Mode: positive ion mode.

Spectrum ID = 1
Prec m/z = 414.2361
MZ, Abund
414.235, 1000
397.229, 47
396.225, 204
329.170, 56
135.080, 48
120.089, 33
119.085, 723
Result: Likely formula C21H33N3O4 ([M+Na]+, ion C21H33N3NaO4+). Another ion of the same compound would help confirm this. Confidence 0.73. tR 10.8 min.
Assigned peaks: 414.235 precursor; 396.225 C21H31N3NaO3+ (H2O lost); 329.170 C18H26NaO4+ (C3H7N3 lost); 135.080 C9H11O+; 119.085 C9H11+

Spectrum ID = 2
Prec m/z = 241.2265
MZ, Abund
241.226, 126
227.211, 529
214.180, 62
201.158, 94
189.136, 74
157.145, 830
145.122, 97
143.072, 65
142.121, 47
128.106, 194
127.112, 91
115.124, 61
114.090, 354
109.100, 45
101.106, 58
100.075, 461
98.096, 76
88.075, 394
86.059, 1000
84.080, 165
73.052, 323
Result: Ion formula probably C14H29N2O+. Confidence 0.78. tR 10.1 min.
Assigned peaks: 241.226 precursor; 227.211 C13H27N2O+ (CH2 lost); 142.121 C8H16NO+ (C6H13N lost); 128.106 C7H14NO+; 114.090 C6H12NO+; 109.100 C8H13+; 101.106 C5H13N2+; 100.075 C5H10NO+; 98.096 C6H12N+; 88.075 C4H10NO+; 86.059 C4H8NO+; 84.080 C5H10N+

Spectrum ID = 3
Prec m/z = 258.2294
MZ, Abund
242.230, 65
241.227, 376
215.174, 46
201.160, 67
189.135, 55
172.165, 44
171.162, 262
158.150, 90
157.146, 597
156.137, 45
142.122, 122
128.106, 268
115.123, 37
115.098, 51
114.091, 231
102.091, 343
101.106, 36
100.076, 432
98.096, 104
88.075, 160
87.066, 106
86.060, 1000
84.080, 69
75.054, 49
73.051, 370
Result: No confident formula. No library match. tR 10.3 min.

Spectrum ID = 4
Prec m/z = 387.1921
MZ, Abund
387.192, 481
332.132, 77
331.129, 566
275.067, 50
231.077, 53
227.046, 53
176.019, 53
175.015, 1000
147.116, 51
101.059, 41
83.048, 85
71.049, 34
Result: Ion formula probably C21H27N2O5+. This scan alone may not settle the call. tR 10.0 min.

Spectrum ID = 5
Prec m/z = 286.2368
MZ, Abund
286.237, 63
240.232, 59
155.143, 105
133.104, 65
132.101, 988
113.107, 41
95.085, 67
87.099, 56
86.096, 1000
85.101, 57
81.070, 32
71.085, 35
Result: [M+H]+ of C16H31NO3; a weak lead is 2-(decanoylamino)hexanoic acid, CCCCCCCCCC(=O)NC(CCCC)C(=O)O or something close to it. Confidence 0.51. tR 11.2 min.
Possible structures for C16H31NO3 [M+H]+ (probability): 0.30 Leu-C10:0, CCCCCCCCCC(=O)NC(CC(C)C)C(=O)O; 0.04 2-(decanoylamino)hexanoic acid, CCCCCCCCCC(=O)NC(CCCC)C(=O)O; 0.03 2-(decanoylamino)-3-methylpentanoic acid, CCCCCCCCCC(=O)NC(C(=O)O)C(C)CC (in silico); 0.63 something else
Assigned peaks: 286.237 precursor; 240.232 C15H30NO+ (CH2O2 lost); 155.143 C10H19O+; 132.101 C6H14NO2+; 95.085 C7H11+; 86.096 C5H12N+; 85.101 C6H13+

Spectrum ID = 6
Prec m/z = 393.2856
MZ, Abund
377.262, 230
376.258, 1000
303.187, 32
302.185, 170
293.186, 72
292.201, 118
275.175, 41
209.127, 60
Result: [M+NH4]+ of C21H33N3O3; best candidate, uncertain: CC(C)(C)C(=O)Nc1cc(NC(=O)C(C)(C)C)cc(NC(=O)C(C)(C)C)c1. Confidence 0.51. tR 9.5 min.
Possible structures for C21H33N3O3 [M+NH4]+ (probability): 0.51 CC(C)(C)C(=O)Nc1cc(NC(=O)C(C)(C)C)cc(NC(=O)C(C)(C)C)c1; 0.05 N-[3,5-bis(2-methylbutanoylamino)phenyl]-2-methylbutanamide, CCC(C)C(=O)Nc1cc(NC(=O)C(C)CC)cc(NC(=O)C(C)CC)c1; 0.44 something else
Assigned peaks: 376.258 C21H34N3O3+ (NH3 lost); 302.185 C19H26O3+•; 293.186 C16H25N2O3+; 292.201 C16H26N3O2+; 275.175 C16H23N2O2+; 209.127 C11H17N2O2+

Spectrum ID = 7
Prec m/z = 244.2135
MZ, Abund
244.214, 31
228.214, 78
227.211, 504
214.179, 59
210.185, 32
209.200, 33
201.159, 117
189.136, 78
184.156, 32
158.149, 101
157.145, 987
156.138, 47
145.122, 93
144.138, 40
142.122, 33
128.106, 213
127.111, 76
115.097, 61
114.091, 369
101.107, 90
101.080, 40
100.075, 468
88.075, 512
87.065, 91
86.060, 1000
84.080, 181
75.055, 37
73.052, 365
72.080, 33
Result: Small ions: 101.107 C5H13N2+. No confident formula. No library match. tR 9.4 min.

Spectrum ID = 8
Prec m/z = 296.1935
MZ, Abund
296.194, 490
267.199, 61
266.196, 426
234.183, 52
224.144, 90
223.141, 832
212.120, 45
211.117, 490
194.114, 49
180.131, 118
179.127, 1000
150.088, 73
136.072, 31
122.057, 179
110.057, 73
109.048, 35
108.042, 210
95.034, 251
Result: Likely Fragin, CCCCCCCC(=O)NCC(C(C)C)[N+]([O-])=NO (C13H27N3O3, [M+Na]+). Another ion of the same compound would help confirm this. Confidence 0.77. tR 9.4 min.
Assigned peaks: 296.194 precursor; 223.141 C10H20N2NaO2+ (C3H7NO lost); 194.114 C9H17NNaO2+; 150.088 C7H13NNaO+; 122.057 C5H9NNaO+; 110.057 C4H9NNaO+; 108.042 C4H7NNaO+

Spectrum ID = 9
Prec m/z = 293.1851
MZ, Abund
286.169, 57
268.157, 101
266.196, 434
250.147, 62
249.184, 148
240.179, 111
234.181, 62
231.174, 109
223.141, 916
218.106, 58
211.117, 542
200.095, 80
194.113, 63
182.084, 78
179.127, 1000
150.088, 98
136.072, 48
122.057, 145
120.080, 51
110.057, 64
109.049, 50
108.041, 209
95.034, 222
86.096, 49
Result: Small ions: 120.080 C8H10N+. No confident formula. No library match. tR 9.7 min.

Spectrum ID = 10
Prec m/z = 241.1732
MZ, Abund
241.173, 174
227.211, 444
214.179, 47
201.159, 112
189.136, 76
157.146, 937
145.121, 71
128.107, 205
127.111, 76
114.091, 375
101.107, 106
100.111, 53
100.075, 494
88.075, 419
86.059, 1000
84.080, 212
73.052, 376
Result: Small ions: 101.107 C5H13N2+, 100.111 C6H14N+, 84.080 C5H10N+. Possible markers: 84.080 (lysine or pipecolate immonium). No confident formula. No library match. tR 10.0 min.

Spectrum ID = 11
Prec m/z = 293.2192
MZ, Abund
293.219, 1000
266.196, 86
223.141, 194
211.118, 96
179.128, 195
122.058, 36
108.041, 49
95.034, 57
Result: Likely formula C15H30N2O2 ([M+Na]+, ion C15H30N2NaO2+). Another ion of the same compound would help confirm this. Confidence 0.71. tR 10.7 min.
Assigned peaks: 293.219 precursor; 223.141 C10H20N2NaO2+ (C5H10 lost); 122.058 C5H9NNaO+; 108.041 C4H7NNaO+

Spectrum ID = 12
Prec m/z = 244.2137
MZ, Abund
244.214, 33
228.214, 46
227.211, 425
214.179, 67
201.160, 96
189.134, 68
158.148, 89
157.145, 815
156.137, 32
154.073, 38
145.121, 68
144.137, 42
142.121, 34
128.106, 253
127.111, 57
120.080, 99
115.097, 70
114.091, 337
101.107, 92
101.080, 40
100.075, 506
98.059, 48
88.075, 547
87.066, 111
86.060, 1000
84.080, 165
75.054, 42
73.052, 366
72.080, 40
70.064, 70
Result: Small ions: 101.107 C5H13N2+. No confident formula. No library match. tR 10.9 min.

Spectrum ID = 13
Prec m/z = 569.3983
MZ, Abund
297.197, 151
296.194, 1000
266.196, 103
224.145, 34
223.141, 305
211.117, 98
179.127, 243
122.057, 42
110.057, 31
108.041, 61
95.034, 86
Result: Ion formula probably C26H54N6NaO6+. Confidence 0.76. tR 9.4 min.
Assigned peaks: 296.194 C13H27N3NaO3+; 223.141 C10H20N2NaO2+; 122.057 C5H9NNaO+; 108.041 C4H7NNaO+; 95.034 C2H7O4+

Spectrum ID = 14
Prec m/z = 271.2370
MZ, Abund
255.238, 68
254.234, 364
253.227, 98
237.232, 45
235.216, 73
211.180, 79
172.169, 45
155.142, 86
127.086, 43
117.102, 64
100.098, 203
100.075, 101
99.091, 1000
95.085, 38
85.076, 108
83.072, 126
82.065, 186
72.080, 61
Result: Likely formula C15H30N2O2 ([M+H]+, ion C15H31N2O2+). Confidence 0.76. tR 10.7 min.
Assigned peaks: 253.227 C15H29N2O+ (H2O lost); 235.216 C15H27N2+ (2 H2O lost); 211.180 C12H23N2O+ (C3H8O lost); 172.169 C10H22NO+ (C5H9NO lost); 155.142 C10H19O+; 127.086 C6H11N2O+; 117.102 C5H13N2O+; 100.075 C5H10NO+; 99.091 C5H11N2+; 85.076 C4H9N2+; 82.065 C5H8N+; 72.080 C4H10N+

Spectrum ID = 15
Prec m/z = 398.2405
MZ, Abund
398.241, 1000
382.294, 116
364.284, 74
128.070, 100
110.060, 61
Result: Ion formula C21H33N3NaO3+; adduct and structure open. Another ion of the same compound would help confirm this. tR 9.8 min.

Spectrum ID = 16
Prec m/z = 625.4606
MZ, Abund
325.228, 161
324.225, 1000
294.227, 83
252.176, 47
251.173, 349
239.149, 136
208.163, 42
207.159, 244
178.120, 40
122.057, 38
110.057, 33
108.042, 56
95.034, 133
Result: Ion formula probably C30H62N6NaO6+. Confidence 0.80. tR 11.3 min.
Assigned peaks: 251.173 C12H24N2NaO2+; 108.042 C4H7NNaO+; 95.034 C2H7O4+

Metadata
Species: Burkholderia
Mass spectrometer: impact
Preparation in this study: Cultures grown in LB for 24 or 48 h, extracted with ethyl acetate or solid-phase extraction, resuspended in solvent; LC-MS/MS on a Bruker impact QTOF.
Run details: time: 24 h; medium: LB; extract: solid-phase extraction; strain: Burkholderia cenocepacia K56-2
Title: Burkholderia trimethoprim LB
